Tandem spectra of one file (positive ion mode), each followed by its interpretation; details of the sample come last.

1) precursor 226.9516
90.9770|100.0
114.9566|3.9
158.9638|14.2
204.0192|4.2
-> Reads as salt cluster ion (C3H3O6Na4+). It comes off at 5.0 min.

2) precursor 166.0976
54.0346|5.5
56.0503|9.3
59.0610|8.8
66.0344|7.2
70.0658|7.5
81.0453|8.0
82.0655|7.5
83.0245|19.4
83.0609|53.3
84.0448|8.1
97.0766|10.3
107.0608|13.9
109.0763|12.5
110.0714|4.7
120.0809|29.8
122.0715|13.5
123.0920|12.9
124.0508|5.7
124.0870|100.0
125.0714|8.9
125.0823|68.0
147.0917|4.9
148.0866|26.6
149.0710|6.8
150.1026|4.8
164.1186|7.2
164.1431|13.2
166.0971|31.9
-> C8H12N3O+; most likely C8H11N3O as [M+H]+. No structure assigned. It comes off at 4.9 min.
Annotated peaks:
  166.0971 = C8H12N3O+ (precursor)
  149.0710 = C8H9N2O+ (NH3 lost)
  148.0866 = C8H10N3+ (H2O lost)
  125.0714 = C6H9N2O+ (C2H3N lost)
  124.0870 = C6H10N3+ (C2H2O lost)
  124.0508 = C5H6N3O+ (C3H6 lost)
  123.0920 = C7H11N2+ (HNCO lost)
  122.0715 = C6H8N3+ (C2H4O lost)
  110.0714 = C5H8N3+ (C3H4O lost)
  109.0763 = C6H9N2+ (C2H3NO lost)
  107.0608 = C6H7N2+ (C2H5NO lost)
  97.0766 = C5H9N2+ (C3H3NO lost)
  84.0448 = C4H6NO+ (C4H6N2 lost)
  83.0609 = C4H7N2+ (C4H5NO lost)
  83.0245 = C3H3N2O+ (C5H9N lost)
  82.0655 = C5H8N+ (C3H4N2O lost)
  81.0453 = C4H5N2+ (C4H7NO lost)
  70.0658 = C4H8N+ (C4H4N2O lost)
  66.0344 = C4H4N+
  59.0610 = C2H7N2+
  56.0503 = C3H6N+
  54.0346 = C3H4N+
Candidates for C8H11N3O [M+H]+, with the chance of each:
  N-(2,5-dimethylpyrimidin-4-yl)acetamide, CC(=O)Nc1nc(C)ncc1C (in silico) 0.09
  CC(=O)Nc1cnc(C)nc1C (in silico) 0.04
  CC(=O)Nc1nc(C)cnc1C (in silico) 0.04
  none of these 0.83

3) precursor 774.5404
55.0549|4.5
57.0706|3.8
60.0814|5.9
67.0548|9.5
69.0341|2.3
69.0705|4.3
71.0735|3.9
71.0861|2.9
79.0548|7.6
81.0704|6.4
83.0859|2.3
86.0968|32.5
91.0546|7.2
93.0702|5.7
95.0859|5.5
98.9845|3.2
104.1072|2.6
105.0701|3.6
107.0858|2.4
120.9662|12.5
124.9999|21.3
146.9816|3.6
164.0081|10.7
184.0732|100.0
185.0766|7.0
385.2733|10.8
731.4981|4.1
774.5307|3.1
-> C45H77NO7P+; most likely C45H76NO7P as [M+H]+. No structure assigned. This scan alone may not settle the call. It comes off at 4.8 min.
Annotated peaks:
  184.0732 = C5H15NO4P+
  124.9999 = C2H6O4P+
  95.0859 = C7H11+
  93.0702 = C7H9+
  91.0546 = C7H7+
  86.0968 = C5H12N+
  81.0704 = C6H9+
  79.0548 = C6H7+
  69.0705 = C5H9+
  67.0548 = C5H7+
  60.0814 = C3H10N+
  55.0549 = C4H7+

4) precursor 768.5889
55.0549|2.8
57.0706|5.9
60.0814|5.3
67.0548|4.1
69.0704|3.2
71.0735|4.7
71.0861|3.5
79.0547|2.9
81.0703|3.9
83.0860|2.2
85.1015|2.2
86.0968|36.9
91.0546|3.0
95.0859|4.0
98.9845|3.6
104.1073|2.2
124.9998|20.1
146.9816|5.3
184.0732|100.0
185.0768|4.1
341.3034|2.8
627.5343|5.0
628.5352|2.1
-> Best ion formula, uncertain: C44H83NO7P+. Likely class: Glycerophospholipids. It comes off at 4.8 min.
Annotated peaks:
  627.5343 = C41H71O4+
  184.0732 = C5H15NO4P+
  124.9998 = C2H6O4P+
  95.0859 = C7H11+
  86.0968 = C5H12N+
  67.0548 = C5H7+
  60.0814 = C3H10N+
  57.0706 = C4H9+

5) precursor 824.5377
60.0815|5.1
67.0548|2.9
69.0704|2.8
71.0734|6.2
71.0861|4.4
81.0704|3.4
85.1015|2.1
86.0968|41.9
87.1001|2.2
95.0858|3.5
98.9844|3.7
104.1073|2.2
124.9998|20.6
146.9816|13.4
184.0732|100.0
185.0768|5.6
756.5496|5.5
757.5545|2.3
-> Best ion formula, uncertain: C43H80NNaO10P+. Another ion of the same compound would help confirm this. It comes off at 5.0 min.
Annotated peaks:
  146.9816 = C2H5NaO4P+
  86.0968 = C5H12N+
  71.0861 = C5H11+
  60.0815 = C3H10N+

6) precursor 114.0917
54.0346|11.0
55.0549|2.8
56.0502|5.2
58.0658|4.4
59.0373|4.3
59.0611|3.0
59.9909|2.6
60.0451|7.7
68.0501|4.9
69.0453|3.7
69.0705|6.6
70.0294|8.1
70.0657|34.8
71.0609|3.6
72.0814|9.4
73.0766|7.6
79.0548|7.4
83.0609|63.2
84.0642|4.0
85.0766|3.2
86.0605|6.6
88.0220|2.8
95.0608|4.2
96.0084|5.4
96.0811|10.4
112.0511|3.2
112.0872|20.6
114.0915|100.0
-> C6H12NO+; most likely C6H11NO as [M+H]+. No structure assigned. It comes off at 5.0 min.
Annotated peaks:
  114.0915 = C6H12NO+ (precursor)
  96.0811 = C6H10N+ (H2O lost)
  86.0605 = C4H8NO+ (C2H4 lost)
  79.0548 = C6H7+ (H2O + NH3 lost)
  72.0814 = C4H10N+ (C2H2O lost)
  70.0657 = C4H8N+ (C2H4O lost)
  70.0294 = C3H4NO+ (C3H8 lost)
  69.0705 = C5H9+ (CH3NO lost)
  68.0501 = C4H6N+ (C2H6O lost)
  60.0451 = C2H6NO+ (C4H6 lost)
  58.0658 = C3H8N+ (C3H4O lost)
  56.0502 = C3H6N+ (C3H6O lost)
  55.0549 = C4H7+ (C2H5NO lost)
  54.0346 = C3H4N+ (C3H8O lost)
Candidates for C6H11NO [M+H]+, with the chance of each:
  Caprolactam, OC1=NCCCCC1 0.07
  3-iminohexan-2-one, CCCC(=N)C(C)=O 0.04
  none of these 0.89

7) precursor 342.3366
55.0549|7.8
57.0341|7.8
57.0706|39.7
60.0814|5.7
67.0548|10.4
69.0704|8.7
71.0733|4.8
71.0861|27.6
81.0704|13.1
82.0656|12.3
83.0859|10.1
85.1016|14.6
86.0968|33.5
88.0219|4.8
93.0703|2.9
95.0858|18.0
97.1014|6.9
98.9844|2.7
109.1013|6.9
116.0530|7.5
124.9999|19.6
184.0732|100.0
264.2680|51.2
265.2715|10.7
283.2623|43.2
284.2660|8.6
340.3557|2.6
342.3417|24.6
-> Low-mass fragments fit 109.1013 C8H13+, 97.1014 C7H13+, 95.0858 C7H11+, 86.0968 C5H12N+, 85.1016 C6H13+, 83.0859 C6H11+, 82.0656 C5H8N+, 81.0704 C6H9+, 71.0861 C5H11+, 69.0704 C5H9+, 67.0548 C5H7+, 60.0814 C3H10N+, 57.0706 C4H9+, 57.0341 C3H5O+, 55.0549 C4H7+. It comes off at 5.0 min.

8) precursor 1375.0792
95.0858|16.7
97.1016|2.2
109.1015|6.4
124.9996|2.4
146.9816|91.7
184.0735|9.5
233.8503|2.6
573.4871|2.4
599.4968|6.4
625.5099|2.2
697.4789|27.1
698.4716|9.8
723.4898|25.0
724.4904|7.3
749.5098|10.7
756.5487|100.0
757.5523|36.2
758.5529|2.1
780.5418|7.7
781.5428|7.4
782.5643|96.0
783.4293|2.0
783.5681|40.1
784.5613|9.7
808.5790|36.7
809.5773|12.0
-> Low-mass fragments fit 109.1015 C8H13+, 95.0858 C7H11+. It comes off at 4.8 min.

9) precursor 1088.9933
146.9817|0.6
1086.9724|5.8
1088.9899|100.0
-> Best ion formula, uncertain: C70H131NNaO5+. Another ion of the same compound would help confirm this. It comes off at 5.0 min.

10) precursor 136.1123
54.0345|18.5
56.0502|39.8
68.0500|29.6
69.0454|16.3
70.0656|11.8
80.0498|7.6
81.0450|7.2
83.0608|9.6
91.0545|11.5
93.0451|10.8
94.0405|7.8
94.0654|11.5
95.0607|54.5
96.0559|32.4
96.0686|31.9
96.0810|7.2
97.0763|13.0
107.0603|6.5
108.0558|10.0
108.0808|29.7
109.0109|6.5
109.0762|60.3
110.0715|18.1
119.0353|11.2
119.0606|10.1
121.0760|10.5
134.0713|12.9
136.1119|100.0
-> Best ion formula, uncertain: C9H14N+. It comes off at 4.9 min.

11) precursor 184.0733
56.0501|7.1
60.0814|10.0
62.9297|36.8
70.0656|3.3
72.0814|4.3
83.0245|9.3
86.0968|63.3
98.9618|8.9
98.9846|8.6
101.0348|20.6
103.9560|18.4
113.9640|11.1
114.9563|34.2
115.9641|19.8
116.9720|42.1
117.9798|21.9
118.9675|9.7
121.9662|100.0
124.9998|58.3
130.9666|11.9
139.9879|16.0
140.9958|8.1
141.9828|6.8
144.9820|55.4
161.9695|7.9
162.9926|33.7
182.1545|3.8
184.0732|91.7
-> Best ion formula, uncertain: C5H15NO4P+. Possibly formed in the source. Much of the strong signal is not assigned to this ion. It comes off at 4.9 min.

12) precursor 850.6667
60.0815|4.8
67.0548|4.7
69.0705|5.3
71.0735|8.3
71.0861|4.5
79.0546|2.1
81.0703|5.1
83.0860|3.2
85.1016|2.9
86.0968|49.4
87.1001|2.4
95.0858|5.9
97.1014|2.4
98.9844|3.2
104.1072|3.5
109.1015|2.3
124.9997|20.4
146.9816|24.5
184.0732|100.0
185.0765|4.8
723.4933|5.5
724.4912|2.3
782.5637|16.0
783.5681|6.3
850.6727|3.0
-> Best ion formula, uncertain: C48H94NNaO7P+. It comes off at 4.7 min.
Annotated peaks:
  850.6727 = C48H94NNaO7P+ (precursor)
  146.9816 = C2H5NaO4P+
  95.0858 = C7H11+
  86.0968 = C5H12N+
  81.0703 = C6H9+
  71.0861 = C5H11+
  69.0705 = C5H9+
  67.0548 = C5H7+
  60.0815 = C3H10N+

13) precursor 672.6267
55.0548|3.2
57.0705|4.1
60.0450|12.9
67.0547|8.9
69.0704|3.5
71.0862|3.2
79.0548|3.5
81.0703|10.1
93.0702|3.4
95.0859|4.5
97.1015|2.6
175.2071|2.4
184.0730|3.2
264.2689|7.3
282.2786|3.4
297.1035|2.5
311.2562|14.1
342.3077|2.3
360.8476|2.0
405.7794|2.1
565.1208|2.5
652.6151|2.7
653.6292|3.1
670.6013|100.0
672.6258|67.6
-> Best ion formula, uncertain: C42H83NNaO3+. This scan alone may not settle the call. It comes off at 4.9 min.

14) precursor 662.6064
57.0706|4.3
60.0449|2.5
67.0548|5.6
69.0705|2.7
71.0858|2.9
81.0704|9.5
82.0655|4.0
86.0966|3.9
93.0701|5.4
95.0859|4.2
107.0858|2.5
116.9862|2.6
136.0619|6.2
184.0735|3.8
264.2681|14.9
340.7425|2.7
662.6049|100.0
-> Tentatively the lipid Cer 40:0;O3 (C40H81NO4, [M+Na]+). Another ion of the same compound would help confirm this. It comes off at 5.0 min.
Annotated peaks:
  662.6049 = C40H81NNaO4+ (precursor)
  107.0858 = C8H11+
  95.0859 = C7H11+
  93.0701 = C7H9+
  86.0966 = C5H12N+
  82.0655 = C5H8N+
  81.0704 = C6H9+
  71.0858 = C5H11+
  69.0705 = C5H9+
  67.0548 = C5H7+
  60.0449 = C2H6NO+
  57.0706 = C4H9+

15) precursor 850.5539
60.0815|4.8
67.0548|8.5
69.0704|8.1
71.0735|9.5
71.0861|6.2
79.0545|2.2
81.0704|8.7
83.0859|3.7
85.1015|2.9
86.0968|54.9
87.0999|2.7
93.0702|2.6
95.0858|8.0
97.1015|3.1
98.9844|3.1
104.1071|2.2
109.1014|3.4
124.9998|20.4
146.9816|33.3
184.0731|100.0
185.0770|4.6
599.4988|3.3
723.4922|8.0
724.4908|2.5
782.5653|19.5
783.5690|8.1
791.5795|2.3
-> Low-mass fragments fit 95.0858 C7H11+, 86.0968 C5H12N+, 81.0704 C6H9+, 71.0861 C5H11+, 69.0704 C5H9+, 67.0548 C5H7+. It comes off at 4.8 min.

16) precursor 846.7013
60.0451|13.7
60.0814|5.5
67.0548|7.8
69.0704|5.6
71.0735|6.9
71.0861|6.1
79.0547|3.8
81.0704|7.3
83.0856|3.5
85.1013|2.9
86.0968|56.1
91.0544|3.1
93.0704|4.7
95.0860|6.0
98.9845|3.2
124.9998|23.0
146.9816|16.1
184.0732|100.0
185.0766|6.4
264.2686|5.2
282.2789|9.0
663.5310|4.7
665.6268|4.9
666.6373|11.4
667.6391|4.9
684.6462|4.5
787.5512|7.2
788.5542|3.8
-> Mass differences fit C6H12O6 to 666.6373. Low-mass fragments fit 95.0860 C7H11+, 86.0968 C5H12N+, 81.0704 C6H9+, 71.0861 C5H11+, 69.0704 C5H9+, 67.0548 C5H7+, 60.0814 C3H10N+, 60.0451 C2H6NO+. It comes off at 4.8 min.

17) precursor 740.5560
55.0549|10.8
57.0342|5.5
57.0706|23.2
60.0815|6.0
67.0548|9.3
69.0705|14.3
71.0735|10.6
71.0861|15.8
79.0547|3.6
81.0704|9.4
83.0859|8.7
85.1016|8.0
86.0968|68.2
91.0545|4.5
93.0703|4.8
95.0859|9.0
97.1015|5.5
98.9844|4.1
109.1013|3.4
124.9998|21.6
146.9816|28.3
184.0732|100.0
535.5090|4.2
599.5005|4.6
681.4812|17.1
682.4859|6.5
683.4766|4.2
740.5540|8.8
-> Best ion formula, uncertain: C40H80NNaO7P+. Likely class: Glycerophospholipids. It comes off at 4.8 min.
Annotated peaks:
  740.5540 = C40H80NNaO7P+ (precursor)
  681.4812 = C37H71NaO7P+ (C3H9N lost)
  146.9816 = C2H5NaO4P+
  97.1015 = C7H13+
  95.0859 = C7H11+
  93.0703 = C7H9+
  91.0545 = C7H7+
  86.0968 = C5H12N+
  85.1016 = C6H13+
  83.0859 = C6H11+
  81.0704 = C6H9+
  71.0861 = C5H11+
  69.0705 = C5H9+
  67.0548 = C5H7+
  60.0815 = C3H10N+
  57.0706 = C4H9+
  57.0342 = C3H5O+
  55.0549 = C4H7+

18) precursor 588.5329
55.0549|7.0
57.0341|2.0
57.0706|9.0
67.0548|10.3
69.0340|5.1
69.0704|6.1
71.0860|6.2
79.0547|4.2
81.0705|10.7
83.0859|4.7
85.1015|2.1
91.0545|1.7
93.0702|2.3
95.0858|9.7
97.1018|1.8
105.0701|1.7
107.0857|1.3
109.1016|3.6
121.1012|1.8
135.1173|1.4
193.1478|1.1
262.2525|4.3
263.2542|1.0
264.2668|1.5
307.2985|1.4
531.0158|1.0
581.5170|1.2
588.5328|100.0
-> C36H71NNaO3+; most likely C36H71NO3 as [M+Na]+. No structure assigned. It comes off at 4.8 min.
Annotated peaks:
  588.5328 = C36H71NNaO3+ (precursor)
  307.2985 = C19H40NaO+
  264.2668 = C16H35NNa+
  135.1173 = C10H15+
  121.1012 = C9H13+
  109.1016 = C8H13+
  107.0857 = C8H11+
  105.0701 = C8H9+
  97.1018 = C7H13+
  95.0858 = C7H11+
  93.0702 = C7H9+
  91.0545 = C7H7+
  85.1015 = C6H13+
  83.0859 = C6H11+
  81.0705 = C6H9+
  79.0547 = C6H7+
  71.0860 = C5H11+
  69.0704 = C5H9+
  69.0340 = C4H5O+
  67.0548 = C5H7+
  57.0706 = C4H9+
  57.0341 = C3H5O+
  55.0549 = C4H7+

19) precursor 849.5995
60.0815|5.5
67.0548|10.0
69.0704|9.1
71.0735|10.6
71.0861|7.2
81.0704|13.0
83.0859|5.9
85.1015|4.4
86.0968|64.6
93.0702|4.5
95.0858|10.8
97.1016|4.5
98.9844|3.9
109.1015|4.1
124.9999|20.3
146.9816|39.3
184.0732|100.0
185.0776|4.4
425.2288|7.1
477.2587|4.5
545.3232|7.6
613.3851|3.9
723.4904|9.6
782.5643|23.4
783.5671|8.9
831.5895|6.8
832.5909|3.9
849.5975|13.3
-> Low-mass fragments fit 95.0858 C7H11+, 86.0968 C5H12N+, 83.0859 C6H11+, 81.0704 C6H9+, 71.0861 C5H11+, 69.0704 C5H9+, 67.0548 C5H7+, 60.0815 C3H10N+. It comes off at 4.9 min.

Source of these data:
Acquired on: Q Exactive Plus
Preparation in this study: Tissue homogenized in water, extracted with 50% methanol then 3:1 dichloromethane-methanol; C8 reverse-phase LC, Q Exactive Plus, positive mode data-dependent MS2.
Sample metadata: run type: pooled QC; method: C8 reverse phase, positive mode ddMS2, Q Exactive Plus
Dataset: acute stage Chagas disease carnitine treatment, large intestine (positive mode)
